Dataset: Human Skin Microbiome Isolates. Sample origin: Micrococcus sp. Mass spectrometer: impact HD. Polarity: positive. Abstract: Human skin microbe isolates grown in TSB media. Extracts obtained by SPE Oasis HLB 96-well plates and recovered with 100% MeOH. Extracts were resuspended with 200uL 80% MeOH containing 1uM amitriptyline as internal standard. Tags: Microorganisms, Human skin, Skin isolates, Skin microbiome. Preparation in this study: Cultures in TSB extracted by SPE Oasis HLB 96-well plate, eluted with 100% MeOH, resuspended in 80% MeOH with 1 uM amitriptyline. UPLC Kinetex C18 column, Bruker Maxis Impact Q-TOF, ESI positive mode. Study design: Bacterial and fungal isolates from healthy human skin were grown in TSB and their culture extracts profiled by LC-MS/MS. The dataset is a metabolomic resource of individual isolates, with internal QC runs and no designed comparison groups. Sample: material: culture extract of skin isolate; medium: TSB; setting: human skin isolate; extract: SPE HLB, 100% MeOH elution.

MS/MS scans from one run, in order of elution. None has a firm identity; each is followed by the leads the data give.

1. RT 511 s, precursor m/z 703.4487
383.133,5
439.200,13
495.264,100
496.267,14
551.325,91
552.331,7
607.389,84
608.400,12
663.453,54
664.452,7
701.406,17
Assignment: Tentative composition C42H65NaO5P+.
Peak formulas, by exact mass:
- 439.200 = C24H33NaO4P+
- 495.264 = C28H41NaO4P+
- 551.325 = C32H49NaO4P+ (loss of C10H16O)
- 607.389 = C36H57NaO4P+ (loss of C6H8O)
- 608.400 = C38H57O4P+•

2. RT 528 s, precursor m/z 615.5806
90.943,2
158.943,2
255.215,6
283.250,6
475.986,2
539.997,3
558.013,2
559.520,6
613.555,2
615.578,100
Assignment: Tentative composition C38H76N2NaO2+. A better scan would help confirm this.

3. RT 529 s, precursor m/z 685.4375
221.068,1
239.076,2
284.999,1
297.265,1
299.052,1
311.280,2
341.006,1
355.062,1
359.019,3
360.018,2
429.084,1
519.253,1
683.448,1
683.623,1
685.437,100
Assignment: Tentative composition C42H63NaO4P+. Another ion of the same compound would help confirm this.

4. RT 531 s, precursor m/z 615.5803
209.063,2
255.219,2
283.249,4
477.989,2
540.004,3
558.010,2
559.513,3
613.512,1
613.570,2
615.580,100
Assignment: Tentative composition C38H76N2NaO2+. A better scan would help confirm this.

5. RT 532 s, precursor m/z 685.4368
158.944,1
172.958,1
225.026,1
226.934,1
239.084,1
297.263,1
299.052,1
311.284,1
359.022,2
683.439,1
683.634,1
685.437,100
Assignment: The ion is C42H63NaO4P+. Another ion of the same compound would help confirm this.

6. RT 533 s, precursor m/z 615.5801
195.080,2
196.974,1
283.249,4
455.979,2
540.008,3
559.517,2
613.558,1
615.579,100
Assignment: Tentative composition C38H76N2NaO2+. A better scan would help confirm this.

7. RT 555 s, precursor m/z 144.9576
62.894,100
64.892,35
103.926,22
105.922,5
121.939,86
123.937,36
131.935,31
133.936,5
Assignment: Reads as inorganic or metal-containing ion.

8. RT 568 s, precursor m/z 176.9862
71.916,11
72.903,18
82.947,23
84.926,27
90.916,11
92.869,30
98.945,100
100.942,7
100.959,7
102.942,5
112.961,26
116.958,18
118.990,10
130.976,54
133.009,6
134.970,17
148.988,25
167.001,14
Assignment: Reads as inorganic or metal-containing ion.

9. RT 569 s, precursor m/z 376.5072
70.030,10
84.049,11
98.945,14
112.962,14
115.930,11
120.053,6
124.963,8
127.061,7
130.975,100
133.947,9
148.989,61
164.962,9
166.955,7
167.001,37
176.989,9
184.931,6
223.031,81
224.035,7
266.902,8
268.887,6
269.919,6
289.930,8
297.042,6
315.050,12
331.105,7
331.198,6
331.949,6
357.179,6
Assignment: Reads as inorganic or metal-containing ion. A better scan would help confirm this.

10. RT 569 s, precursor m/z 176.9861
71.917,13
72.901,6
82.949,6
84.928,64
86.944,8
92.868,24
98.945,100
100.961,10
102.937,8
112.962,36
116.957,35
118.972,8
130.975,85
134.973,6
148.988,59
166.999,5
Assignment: Reads as inorganic or metal-containing ion.

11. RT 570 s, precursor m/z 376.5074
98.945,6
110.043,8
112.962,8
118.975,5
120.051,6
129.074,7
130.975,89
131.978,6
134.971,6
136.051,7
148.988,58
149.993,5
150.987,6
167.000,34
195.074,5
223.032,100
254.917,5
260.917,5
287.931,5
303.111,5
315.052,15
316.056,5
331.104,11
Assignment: Reads as inorganic or metal-containing ion. A better scan would help confirm this.

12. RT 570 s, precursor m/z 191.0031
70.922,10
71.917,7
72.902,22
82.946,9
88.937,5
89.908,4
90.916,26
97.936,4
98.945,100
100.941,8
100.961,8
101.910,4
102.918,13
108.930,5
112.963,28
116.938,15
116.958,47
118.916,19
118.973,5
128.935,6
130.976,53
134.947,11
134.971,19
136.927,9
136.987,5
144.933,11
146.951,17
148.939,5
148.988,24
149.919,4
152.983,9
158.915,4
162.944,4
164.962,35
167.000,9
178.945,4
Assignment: Reads as inorganic or metal-containing ion.

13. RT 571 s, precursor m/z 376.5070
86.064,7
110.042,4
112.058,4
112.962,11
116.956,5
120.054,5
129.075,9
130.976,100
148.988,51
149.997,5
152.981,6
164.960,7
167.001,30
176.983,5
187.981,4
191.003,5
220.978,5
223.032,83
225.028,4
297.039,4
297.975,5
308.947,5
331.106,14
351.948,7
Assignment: Reads as inorganic or metal-containing ion. A better scan would help confirm this.

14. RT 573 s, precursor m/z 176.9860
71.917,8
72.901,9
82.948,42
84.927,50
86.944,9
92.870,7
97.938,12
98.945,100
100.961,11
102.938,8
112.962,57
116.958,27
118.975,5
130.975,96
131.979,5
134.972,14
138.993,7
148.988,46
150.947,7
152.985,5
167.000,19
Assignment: Reads as inorganic or metal-containing ion.

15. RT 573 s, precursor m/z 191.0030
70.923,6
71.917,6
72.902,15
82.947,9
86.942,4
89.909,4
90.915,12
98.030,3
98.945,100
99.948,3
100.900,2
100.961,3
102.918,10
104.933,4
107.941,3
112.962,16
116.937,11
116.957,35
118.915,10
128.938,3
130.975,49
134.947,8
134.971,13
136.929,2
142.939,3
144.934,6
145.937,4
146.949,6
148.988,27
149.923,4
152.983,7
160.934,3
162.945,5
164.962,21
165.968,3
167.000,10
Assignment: Reads as inorganic or metal-containing ion.

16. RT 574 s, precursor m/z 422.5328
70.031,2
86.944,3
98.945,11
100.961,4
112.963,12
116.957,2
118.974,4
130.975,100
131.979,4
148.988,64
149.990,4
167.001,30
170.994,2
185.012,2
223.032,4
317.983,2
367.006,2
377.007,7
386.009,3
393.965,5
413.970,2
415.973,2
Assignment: Reads as inorganic or metal-containing ion.
